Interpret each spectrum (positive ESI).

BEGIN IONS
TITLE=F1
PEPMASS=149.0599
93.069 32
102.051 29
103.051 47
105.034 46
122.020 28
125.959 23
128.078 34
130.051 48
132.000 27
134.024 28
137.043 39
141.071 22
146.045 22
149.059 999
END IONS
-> C9H9O2+; most likely C9H8O2 as [M+H]+. No structure assigned. RT = 0.6 min

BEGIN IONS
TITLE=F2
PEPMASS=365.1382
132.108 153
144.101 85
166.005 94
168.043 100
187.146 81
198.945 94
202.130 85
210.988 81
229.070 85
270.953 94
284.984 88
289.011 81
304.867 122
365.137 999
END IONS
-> Best ion formula, uncertain: C20H22NaO5+. This ion alone may not settle the call. RT = 0.6 min

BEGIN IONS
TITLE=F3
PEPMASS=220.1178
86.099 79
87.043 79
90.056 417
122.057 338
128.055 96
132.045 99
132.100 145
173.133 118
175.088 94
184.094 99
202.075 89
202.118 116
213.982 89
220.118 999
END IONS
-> [M+H]+ of C9H17NO5; best candidate, uncertain: pantothenic acid, CC(C)(CO)C(O)C(=O)NCCC(=O)O. RT = 0.6 min

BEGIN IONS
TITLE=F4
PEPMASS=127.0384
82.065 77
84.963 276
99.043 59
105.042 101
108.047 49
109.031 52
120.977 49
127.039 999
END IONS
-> Best ion formula, uncertain: C6H7O3+. RT = 0.6 min

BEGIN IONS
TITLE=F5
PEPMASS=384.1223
120.081 97 C8H10N+
123.057 104
141.033 111
160.043 348 C6H10NO2S+
189.069 617
191.083 181 C10H11N2O2+
220.050 94
243.114 133 C14H15N2O2+
289.113 90 C13H21O5S+ (C3HN3O lost)
295.104 101
323.108 999 C15H19N2O4S+ (CH3NO2 lost)
324.113 293
339.098 114
367.098 581 C16H19N2O6S+ (NH3 lost)
END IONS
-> Best ion formula, uncertain: C16H22N3O6S+. Confidence 0.71. RT = 0.6 min

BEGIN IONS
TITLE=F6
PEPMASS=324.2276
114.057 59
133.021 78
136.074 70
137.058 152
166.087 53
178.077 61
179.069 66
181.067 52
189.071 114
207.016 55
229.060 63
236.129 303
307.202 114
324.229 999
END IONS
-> Best ion formula, uncertain: C17H30N3O3+. This scan alone may not settle the call. RT = 0.6 min

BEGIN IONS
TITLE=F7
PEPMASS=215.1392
90.901 43
116.070 999 C5H10NO2+ (C5H9NO lost)
117.074 239
129.104 61
142.968 47
145.967 45
159.969 54
162.069 47
163.087 43 C9H11N2O+ (CH8O2 lost)
182.111 61
195.992 38
197.054 38
209.989 41
215.138 968 C10H19N2O3+ (precursor)
END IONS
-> C10H19N2O3+; most likely C10H18N2O3 as [M+H]+. No structure assigned. Likely class: Carboxylic acids and derivatives. This scan alone may not settle the call. Confidence 0.92. RT = 0.5 min

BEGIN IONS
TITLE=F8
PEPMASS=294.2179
112.072 33
140.071 37 C7H10NO2+
147.080 49 C10H11O+
149.031 41
149.062 54
166.054 41
195.110 141
206.089 33
206.119 859 C12H16NO2+ (C4H12N2 lost)
223.145 99 C12H19N2O2+ (C4H9N lost)
277.153 45
277.195 252
291.916 37
294.217 999 C16H28N3O2+ (precursor)
END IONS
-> C16H28N3O2+; most likely C16H27N3O2 as [M+H]+. No structure assigned. Confidence 0.90. RT = 0.5 min.
Possible structures for C16H27N3O2 [M+H]+ (probability): COc1cc(C(=O)NCCCNCCCCN)ccc1C (in silico), p=4%; COc1cccc(CC(=O)NCCCNCCCCN)c1 (in silico), p=3%; Cc1ccc(OCC(=O)NCCCNCCCCN)cc1 (in silico), p=3%; NCCCCNCCCNC(=O)CCc1ccc(O)cc1 (in silico), p=3%; none of these, p=87%

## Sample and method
Sample origin: Homo sapiens
Mass spectrometer: impact
Study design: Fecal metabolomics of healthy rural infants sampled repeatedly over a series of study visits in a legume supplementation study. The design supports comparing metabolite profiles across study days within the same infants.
Run details: clinical group: healthy; time: day 2; method: C18 reverse phase, ESI positive, Maxis Impact HD; extract: ethanol-water (9:1); material: feces
Data set: Malawi Legume Study
